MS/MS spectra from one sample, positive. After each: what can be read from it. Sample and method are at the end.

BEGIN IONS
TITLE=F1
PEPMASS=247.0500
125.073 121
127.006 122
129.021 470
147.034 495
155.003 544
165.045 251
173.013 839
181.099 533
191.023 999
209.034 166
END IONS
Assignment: Probably not a sample metabolite as such: calcium adduct ion, CaC8H15O6+. Retention 0.5 min.

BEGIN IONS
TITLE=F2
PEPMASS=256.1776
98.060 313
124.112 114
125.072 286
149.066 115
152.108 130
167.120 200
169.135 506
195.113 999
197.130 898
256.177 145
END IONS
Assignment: Tentative composition C11H22N5O2+. Class: Carboxylic acids and derivatives. Retention 0.5 min.
Assigned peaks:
  256.177: C11H22N5O2+ precursor
  197.130: C10H17N2O2+ (CH5N3 lost)
  195.113: C10H15N2O2+ (CH7N3 lost)
  169.135: C9H17N2O+ (C2H5N3O lost)
  152.108: C9H14NO+
  125.072: C6H9N2O+
  124.112: C8H14N+
  98.060: C5H8NO+
Ranked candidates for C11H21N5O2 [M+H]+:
  CC(C)C1NC(=O)C(CCCNC(=N)N)NC1=O (in silico), p=0.16
  none of these, p=0.84

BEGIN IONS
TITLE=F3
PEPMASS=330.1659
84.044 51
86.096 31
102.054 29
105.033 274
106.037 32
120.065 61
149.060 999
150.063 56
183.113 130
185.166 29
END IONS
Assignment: Tentative composition C14H24N3O6+. Another ion of the same compound would help confirm this. Retention 0.8 min.
Assigned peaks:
  183.113: C9H15N2O2+
  149.060: C9H9O2+
  120.065: C4H10NO3+
  105.033: C7H5O+
  84.044: C4H6NO+

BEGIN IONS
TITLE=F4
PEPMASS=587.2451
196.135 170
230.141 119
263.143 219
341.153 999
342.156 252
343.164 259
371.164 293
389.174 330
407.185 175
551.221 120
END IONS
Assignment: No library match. Formula: undetermined. Precursor loses 2 H2O to 551.221, C6H12O6 to 407.185, C12H20O10 to 263.143. Retention 1.7 min.

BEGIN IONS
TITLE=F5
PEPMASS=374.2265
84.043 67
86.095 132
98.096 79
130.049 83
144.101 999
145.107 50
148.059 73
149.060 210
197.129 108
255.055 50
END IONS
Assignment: Tentative composition C17H32N3O6+. Retention 2.3 min.
Assigned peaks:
  197.129: C10H17N2O2+
  149.060: C9H9O2+
  148.059: C5H10NO4+
  144.101: C7H14NO2+
  130.049: C5H8NO3+
  98.096: C6H12N+
  86.095: C5H12N+
  84.043: C4H6NO+

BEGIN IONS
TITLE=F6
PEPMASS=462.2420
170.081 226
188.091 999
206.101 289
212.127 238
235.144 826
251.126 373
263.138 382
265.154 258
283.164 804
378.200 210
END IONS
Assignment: Likely formula C20H35N3O9 ([M+H]+, ion C20H36N3O9+). A better scan would help confirm this. Retention 2.3 min.
Assigned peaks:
  378.200: C19H28N3O5+ (CH8O4 lost)
  283.164: C14H23N2O4+
  265.154: C14H21N2O3+
  235.144: C13H19N2O2+
  212.127: C11H18NO3+
  206.101: C8H16NO5+
  188.091: C8H14NO4+
  170.081: C8H12NO3+

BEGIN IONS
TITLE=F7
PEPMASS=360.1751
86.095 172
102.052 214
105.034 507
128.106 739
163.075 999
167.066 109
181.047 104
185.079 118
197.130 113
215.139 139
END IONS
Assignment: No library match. Formula: undetermined. Small ions: 86.095 C5H12N+. Possible markers: 86.095 (leucine or isoleucine immonium). Retention 2.5 min.

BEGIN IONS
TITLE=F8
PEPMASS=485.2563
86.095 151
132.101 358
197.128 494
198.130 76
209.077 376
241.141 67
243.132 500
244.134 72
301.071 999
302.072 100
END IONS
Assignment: Tentative composition C22H37N4O8+. A better scan would help confirm this. Retention 2.6 min.
Assigned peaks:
  209.077: C6H13N2O6+
  197.128: C10H17N2O2+
  132.101: C6H14NO2+
  86.095: C5H12N+

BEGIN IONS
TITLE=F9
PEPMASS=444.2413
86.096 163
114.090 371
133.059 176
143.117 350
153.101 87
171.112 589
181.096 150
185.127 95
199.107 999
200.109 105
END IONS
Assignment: Likely formula C19H33N5O7 ([M+H]+, ion C19H34N5O7+). Retention 2.7 min.
Assigned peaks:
  199.107: C9H15N2O3+
  181.096: C9H13N2O2+
  171.112: C8H15N2O2+
  153.101: C8H13N2O+
  143.117: C7H15N2O+
  114.090: C6H12NO+
  86.096: C5H12N+

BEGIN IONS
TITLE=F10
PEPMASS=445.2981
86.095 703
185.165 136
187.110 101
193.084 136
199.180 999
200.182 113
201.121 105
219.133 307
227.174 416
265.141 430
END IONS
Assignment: Likely formula C21H40N4O6 ([M+H]+, ion C21H41N4O6+). A better scan would help confirm this. Retention 2.9 min.
Assigned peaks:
  265.141: C10H21N2O6+
  227.174: C12H23N2O2+
  219.133: C9H19N2O4+
  201.121: C9H17N2O3+
  199.180: C11H23N2O+
  185.165: C10H21N2O+
  86.095: C5H12N+

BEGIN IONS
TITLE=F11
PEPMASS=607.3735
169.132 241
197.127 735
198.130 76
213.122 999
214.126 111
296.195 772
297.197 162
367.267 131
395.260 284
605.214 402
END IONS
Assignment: [M+H]+ of C30H50N6O7; a weak lead is CC(C)C(NC(=O)C1CCCN1)C(=O)NC(C(=O)NC(C(=O)N1CCCC1C(=O)N1CCCC1C(=O)O)C(C)C)C(C)C or something close to it. Class: Polypeptides. Retention 3.1 min.
Assigned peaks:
  213.122: C10H17N2O3+
  197.127: C10H17N2O2+
  169.132: C9H17N2O+
Ranked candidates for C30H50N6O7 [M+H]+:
  CC(C)C(NC(=O)C1CCCN1)C(=O)NC(C(=O)NC(C(=O)N1CCCC1C(=O)N1CCCC1C(=O)O)C(C)C)C(C)C, p=0.63
  CC(C)C(N)C(=O)N1CCCC1C(=O)NC(C(=O)NC(C(=O)N1CCCC1C(=O)N1CCCC1C(=O)O)C(C)C)C(C)C (in silico), p=0.04
  none of these, p=0.33

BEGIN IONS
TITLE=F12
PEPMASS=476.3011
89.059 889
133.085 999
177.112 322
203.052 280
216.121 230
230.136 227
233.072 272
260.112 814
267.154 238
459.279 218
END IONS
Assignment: Composition C20H46NO11+; not identified further. Class: Organooxygen compounds. A better scan would help confirm this. Retention 3.1 min.
Assigned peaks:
  459.279: C20H43O11+ (NH3 lost)
  260.112: C11H18NO6+
  230.136: C11H20NO4+
  216.121: C10H18NO4+
  177.112: C8H17O4+
  133.085: C6H13O3+
  89.059: C4H9O2+

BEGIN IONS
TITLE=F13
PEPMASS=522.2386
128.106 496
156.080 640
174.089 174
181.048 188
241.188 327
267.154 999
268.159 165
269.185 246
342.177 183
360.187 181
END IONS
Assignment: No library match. Formula: undetermined. Precursor loses C6H10O5 to 360.187, C6H12O6 to 342.177. Retention 3.4 min.

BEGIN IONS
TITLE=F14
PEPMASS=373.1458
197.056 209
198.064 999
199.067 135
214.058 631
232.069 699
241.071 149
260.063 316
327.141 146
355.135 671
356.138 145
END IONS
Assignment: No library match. Formula: undetermined. Precursor loses H2O to 355.135, CH2O2 to 327.141. Retention 4.1 min.

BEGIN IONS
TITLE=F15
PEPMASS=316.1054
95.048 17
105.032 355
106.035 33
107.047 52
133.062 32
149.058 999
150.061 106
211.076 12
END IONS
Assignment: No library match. Formula: undetermined. Retention 4.1 min.

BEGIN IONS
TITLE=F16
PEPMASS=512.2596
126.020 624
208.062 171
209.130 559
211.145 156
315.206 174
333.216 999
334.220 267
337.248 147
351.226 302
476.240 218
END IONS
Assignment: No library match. Formula: undetermined. Precursor loses 2 H2O to 476.240. Retention 4.2 min.

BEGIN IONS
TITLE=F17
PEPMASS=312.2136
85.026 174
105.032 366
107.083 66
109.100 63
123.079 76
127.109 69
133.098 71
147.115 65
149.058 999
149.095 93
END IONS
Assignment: Composition C17H30NO4+; not identified further. A better scan would help confirm this. Retention 4.3 min.
Assigned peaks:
  149.095: C10H13O+
  149.058: C9H9O2+
  123.079: C8H11O+
  109.100: C8H13+
  105.032: C7H5O+

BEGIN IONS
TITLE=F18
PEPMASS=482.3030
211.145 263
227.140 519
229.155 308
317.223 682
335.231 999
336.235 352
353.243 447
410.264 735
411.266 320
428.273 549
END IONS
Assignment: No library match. Tentative formulas, best first: C28H40N3O4+ 0.08. Precursor loses 3 H2O to 428.273. Retention 4.3 min.

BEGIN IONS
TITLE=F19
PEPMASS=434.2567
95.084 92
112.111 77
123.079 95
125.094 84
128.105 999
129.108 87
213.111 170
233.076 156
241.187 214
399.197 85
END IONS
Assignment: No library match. Formula: undetermined. Small ions: 112.111 C7H14N+. Retention 4.4 min.

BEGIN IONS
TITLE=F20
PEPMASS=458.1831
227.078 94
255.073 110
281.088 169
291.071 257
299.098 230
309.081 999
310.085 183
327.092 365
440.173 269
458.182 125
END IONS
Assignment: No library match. Tentative formulas, best first: C19H33NNaO8S+ 0.16. Precursor loses H2O to 440.173. Retention 4.7 min.

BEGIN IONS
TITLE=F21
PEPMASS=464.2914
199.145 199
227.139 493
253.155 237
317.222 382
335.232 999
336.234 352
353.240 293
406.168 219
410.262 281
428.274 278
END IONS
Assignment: Tentative composition C22H42NO9+. The call may need more than this one scan. Retention 4.7 min.

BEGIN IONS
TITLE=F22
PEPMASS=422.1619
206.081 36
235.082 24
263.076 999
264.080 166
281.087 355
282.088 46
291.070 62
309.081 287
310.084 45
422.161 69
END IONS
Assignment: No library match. Tentative formulas, best first: C24H24NO6+ 0.58. Retention 5.4 min.

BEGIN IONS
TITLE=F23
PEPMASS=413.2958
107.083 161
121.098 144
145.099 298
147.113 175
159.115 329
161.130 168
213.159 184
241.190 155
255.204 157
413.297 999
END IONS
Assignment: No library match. Formula: undetermined. Retention 5.5 min.

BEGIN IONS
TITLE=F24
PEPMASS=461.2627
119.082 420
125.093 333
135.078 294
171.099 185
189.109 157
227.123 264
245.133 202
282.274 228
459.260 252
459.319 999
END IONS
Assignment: Likely formula C23H38N2O6 ([M+Na]+, ion C23H38N2NaO6+). A better scan would help confirm this. Retention 5.8 min.
Assigned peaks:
  171.099: C7H16NaO3+
  125.093: C6H14NaO+

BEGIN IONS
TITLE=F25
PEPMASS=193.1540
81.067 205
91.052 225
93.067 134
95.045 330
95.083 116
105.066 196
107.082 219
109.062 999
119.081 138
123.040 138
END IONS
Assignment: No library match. Tentative formulas, best first: C8H21N2O3+ 0.63. If right, neutral C8H20N2O3, [M+H]+. Under C8H21N2O3+: main product ions: 119.081 C4H11N2O2+, 109.062 C2H9N2O3+, 107.082 C3H11N2O2+, 105.066 C3H9N2O2+, 93.067 C2H9N2O2+. Retention 6.4 min.

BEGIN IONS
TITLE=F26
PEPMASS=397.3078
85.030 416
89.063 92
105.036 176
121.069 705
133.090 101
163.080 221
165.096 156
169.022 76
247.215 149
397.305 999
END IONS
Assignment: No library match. Formula: undetermined. Small ions: 85.030 C4H5O2+. Retention 7.2 min.

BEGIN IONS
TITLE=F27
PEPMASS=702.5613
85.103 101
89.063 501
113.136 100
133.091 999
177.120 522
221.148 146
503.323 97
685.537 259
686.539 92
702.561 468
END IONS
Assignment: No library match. Formula: undetermined. Precursor loses NH3 to 685.537. Retention 7.3 min.

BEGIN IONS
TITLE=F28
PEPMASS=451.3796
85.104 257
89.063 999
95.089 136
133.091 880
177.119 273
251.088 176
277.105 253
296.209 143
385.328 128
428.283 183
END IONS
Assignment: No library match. Formula: undetermined. Retention 7.4 min.

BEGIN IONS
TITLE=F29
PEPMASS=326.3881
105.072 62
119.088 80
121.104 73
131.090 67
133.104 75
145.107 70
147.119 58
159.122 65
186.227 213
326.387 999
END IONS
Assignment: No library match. Formula: undetermined. Retention 7.9 min.

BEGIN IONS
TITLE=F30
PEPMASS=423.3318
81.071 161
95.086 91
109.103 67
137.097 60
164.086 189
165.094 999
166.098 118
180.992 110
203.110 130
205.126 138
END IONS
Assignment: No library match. Formula: undetermined. Small ions: 109.103 C8H13+, 95.086 C7H11+, 81.071 C6H9+. Retention 9.6 min.

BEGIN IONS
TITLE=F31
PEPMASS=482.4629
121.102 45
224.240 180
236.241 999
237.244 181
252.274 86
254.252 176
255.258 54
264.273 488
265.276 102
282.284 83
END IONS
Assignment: Tentative composition C30H60NO3+. Another ion of the same compound would help confirm this. Much of the strong signal is not assigned to this ion. Retention 9.8 min.

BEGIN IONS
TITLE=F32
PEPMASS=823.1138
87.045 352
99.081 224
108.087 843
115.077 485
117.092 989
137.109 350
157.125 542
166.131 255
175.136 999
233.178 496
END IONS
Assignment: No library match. Formula: undetermined. Small ions: 137.109 C8H13N2+, 117.092 C6H13O2+, 87.045 C4H7O2+. Retention 10.0 min.

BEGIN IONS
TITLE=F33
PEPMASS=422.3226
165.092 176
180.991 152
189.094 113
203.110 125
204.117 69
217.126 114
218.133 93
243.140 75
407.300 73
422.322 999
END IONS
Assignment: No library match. Formula: undetermined. Retention 10.1 min.

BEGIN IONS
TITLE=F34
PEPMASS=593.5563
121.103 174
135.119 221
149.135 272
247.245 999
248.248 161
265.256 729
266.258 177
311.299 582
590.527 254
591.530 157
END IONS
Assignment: Tentative composition C38H73O4+. The call may need more than this one scan. Much of the strong signal is not assigned to this ion. Retention 10.1 min.

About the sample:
Organism: Homo sapiens
Acquired on: maXis
Study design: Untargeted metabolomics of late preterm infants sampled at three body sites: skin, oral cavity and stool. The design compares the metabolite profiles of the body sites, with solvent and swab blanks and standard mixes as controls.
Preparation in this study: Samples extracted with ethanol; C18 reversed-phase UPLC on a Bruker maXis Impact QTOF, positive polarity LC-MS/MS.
Sample: method: C18 RP-UPLC maXis Impact positive mode; clinical group: healthy late preterm infant; material: feces
Accession: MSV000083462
